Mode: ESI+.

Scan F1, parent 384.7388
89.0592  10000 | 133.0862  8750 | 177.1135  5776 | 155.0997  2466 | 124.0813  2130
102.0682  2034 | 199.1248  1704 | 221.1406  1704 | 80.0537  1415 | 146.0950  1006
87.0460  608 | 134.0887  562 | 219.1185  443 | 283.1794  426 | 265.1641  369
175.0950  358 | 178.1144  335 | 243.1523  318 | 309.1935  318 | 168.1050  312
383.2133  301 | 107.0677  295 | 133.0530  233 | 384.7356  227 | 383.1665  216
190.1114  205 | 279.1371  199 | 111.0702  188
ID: By mass alone: 89.0592 C4H9O2+. Commonly read as 89.0592 (polyethylene glycol unit), though other structures fit. Retention time: 205 s.

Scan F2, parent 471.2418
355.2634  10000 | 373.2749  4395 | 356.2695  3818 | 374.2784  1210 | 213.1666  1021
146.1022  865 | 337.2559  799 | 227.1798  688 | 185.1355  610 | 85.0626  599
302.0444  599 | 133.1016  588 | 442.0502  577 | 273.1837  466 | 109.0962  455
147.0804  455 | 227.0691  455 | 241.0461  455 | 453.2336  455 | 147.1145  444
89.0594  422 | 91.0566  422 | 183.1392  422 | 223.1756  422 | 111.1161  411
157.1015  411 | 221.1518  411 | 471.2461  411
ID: Best ion formula, uncertain: C24H39O7S+. Retention time: 199 s.

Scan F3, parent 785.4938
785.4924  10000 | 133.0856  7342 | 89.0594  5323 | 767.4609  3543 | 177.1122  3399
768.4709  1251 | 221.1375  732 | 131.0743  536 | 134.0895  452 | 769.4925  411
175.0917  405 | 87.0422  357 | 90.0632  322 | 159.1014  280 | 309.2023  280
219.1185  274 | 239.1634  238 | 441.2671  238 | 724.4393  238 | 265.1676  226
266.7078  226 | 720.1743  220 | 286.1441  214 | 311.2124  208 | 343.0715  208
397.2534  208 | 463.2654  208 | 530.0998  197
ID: Likely HO-PEG17-OH, OCCOCCOCCOCCOCCOCCOCCOCCOCCOCCOCCOCCOCCOCCOCCOCCOCCO (C34H70O18, [M+NH4]+). The selected precursor is its M+1 isotope peak. Retention time: 205 s.

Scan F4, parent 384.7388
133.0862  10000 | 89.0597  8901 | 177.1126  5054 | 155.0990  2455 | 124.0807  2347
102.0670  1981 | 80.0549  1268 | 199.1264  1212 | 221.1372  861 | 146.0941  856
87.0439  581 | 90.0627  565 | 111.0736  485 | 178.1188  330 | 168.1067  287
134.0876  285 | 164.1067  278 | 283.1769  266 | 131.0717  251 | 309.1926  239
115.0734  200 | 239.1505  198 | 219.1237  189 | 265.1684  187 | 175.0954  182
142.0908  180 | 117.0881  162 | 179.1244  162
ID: By mass alone: 89.0597 C4H9O2+, 87.0439 C4H7O2+. Commonly read as 89.0597 (polyethylene glycol unit), though other structures fit. Retention time: 204 s.

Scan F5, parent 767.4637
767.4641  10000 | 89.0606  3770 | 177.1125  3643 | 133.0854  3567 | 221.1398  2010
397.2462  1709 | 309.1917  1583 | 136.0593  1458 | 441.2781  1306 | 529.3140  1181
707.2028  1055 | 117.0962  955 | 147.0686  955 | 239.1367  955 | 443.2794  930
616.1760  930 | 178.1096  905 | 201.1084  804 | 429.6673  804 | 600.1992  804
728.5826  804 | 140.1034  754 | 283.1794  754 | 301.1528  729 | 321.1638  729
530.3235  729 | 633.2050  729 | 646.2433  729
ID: The ion is C34H71O18+. This scan alone may not settle the call. Retention time: 205 s.

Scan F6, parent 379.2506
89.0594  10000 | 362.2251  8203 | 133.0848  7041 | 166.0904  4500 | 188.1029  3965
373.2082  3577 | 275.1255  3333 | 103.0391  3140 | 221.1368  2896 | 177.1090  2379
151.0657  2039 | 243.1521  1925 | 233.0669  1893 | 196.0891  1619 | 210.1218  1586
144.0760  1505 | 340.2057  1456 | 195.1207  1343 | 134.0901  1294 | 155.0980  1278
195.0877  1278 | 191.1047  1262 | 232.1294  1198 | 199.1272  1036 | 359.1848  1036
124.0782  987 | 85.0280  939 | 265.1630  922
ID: Mass differences fit NH3 to 362.2251. By mass alone: 144.0760 C5H10N3O2+, 103.0391 C4H7O3+, 89.0594 C4H9O2+, 85.0280 C4H5O2+. Commonly read as 89.0594 (polyethylene glycol unit), though other structures fit. Retention time: 202 s.

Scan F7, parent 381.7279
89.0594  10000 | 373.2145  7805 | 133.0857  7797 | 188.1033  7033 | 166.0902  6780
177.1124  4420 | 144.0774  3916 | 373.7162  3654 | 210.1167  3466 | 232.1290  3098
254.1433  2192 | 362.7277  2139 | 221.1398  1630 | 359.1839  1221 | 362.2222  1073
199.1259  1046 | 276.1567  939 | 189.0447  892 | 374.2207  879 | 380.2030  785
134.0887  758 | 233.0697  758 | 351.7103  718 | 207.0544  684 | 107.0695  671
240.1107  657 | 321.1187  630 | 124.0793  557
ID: By mass alone: 107.0695 C4H11O3+, 89.0594 C4H9O2+. Commonly read as 89.0594 (polyethylene glycol unit), though other structures fit. Retention time: 200 s.

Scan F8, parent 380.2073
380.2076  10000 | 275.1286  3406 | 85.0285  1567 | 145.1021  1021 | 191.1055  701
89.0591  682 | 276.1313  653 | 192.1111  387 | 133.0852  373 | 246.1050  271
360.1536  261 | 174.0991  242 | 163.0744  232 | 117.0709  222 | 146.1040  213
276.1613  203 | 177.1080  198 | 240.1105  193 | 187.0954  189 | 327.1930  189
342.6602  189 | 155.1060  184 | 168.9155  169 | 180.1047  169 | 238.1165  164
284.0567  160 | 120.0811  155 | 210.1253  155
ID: Best ion formula, uncertain: C20H30NO6+. Retention time: 205 s.
Peak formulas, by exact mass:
  85.0285 C4H5O2+
  89.0591 C4H9O2+
  120.0811 C8H10N+
  155.1060 C9H15O2+
  163.0744 C10H11O2+
  187.0954 C9H15O4+
  191.1055 C12H15O2+
  275.1286 C16H19O4+
  380.2076 C20H30NO6+ (precursor)

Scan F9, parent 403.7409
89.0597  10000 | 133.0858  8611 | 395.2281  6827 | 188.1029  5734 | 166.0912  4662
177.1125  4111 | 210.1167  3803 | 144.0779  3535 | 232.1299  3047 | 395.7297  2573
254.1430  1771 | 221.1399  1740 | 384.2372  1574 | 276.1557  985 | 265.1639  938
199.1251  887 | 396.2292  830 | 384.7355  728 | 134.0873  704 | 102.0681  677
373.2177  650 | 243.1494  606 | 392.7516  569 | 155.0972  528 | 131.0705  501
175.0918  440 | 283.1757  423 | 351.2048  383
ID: By mass alone: 131.0705 C6H11O3+, 89.0597 C4H9O2+. Commonly read as 89.0597 (polyethylene glycol unit), though other structures fit. Retention time: 203 s.

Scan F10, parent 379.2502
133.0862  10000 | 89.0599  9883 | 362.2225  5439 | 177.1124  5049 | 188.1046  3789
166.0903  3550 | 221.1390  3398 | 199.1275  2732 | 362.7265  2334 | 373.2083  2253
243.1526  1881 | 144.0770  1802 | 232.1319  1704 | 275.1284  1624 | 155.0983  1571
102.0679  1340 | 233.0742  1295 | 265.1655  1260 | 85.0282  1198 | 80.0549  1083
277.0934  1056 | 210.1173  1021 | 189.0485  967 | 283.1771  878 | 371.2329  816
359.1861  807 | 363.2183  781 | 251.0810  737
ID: Best ion formula, uncertain: C22H35O5+. This scan alone may not settle the call. Retention time: 201 s.
Peak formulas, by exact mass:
  85.0282 C4H5O2+

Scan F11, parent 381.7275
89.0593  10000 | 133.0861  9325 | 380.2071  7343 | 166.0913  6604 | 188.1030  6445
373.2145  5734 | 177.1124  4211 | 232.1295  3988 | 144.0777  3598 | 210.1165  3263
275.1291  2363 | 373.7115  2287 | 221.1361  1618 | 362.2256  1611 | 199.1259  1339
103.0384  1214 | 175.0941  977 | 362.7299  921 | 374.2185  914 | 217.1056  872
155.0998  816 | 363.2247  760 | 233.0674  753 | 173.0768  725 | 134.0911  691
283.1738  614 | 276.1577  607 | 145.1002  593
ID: By mass alone: 145.1002 C11H13+, 103.0384 C4H7O3+, 89.0593 C4H9O2+. Commonly read as 89.0593 (polyethylene glycol unit), though other structures fit. Retention time: 202 s.

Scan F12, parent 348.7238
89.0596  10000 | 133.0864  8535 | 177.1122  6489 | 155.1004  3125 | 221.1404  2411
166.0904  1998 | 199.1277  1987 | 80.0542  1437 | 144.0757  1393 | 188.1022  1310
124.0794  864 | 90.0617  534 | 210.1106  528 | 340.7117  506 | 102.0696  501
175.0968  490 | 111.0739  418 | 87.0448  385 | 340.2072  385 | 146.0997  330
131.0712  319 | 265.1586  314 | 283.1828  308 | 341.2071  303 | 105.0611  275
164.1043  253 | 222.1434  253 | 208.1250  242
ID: By mass alone: 144.0757 C5H10N3O2+, 89.0596 C4H9O2+. Commonly read as 89.0596 (polyethylene glycol unit), though other structures fit. Retention time: 197 s.

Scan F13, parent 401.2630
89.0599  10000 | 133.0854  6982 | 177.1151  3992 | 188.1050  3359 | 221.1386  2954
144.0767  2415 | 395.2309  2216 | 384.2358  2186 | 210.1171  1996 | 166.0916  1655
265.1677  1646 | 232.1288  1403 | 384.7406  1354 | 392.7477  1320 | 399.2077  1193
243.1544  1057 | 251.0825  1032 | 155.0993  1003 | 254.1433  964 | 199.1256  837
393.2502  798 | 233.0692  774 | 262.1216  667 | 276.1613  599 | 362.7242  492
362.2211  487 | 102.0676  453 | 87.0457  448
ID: Best ion formula, uncertain: C20H37N2O6+. This scan alone may not settle the call. Retention time: 204 s.
Peak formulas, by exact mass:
  89.0599 C4H9O2+
  265.1677 C15H23NO3+•
  384.2358 C20H34NO6+ (loss of NH3)

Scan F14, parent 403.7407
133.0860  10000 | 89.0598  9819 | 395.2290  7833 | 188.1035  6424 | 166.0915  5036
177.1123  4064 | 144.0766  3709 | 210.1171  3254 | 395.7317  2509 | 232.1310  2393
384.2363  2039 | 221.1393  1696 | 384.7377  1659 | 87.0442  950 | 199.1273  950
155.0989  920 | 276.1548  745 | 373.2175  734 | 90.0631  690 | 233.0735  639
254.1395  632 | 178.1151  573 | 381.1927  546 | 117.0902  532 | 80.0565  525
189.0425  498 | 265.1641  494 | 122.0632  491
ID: By mass alone: 89.0598 C4H9O2+, 87.0442 C4H7O2+. Commonly read as 89.0598 (polyethylene glycol unit), though other structures fit. Retention time: 204 s.

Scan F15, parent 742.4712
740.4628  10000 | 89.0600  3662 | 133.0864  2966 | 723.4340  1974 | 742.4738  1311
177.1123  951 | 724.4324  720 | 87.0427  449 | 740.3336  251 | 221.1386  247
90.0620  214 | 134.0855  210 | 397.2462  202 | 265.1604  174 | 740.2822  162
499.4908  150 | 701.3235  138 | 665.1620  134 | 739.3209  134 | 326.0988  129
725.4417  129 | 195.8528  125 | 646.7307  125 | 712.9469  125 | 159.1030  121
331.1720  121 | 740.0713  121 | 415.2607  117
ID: By mass alone: 89.0600 C4H9O2+. Commonly read as 89.0600 (polyethylene glycol unit), though other structures fit. Retention time: 202 s.

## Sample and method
Sample origin: Homo sapiens
Acquired on: maXis impact HD
Study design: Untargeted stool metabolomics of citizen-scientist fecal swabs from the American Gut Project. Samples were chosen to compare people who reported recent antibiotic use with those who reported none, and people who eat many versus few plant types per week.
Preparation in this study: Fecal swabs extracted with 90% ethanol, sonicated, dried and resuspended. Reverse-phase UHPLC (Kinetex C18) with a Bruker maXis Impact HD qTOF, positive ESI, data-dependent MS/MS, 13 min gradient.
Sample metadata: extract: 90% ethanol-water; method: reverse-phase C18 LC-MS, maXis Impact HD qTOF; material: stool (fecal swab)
Study: American Gut Phase 1 - Metabolomics
MassIVE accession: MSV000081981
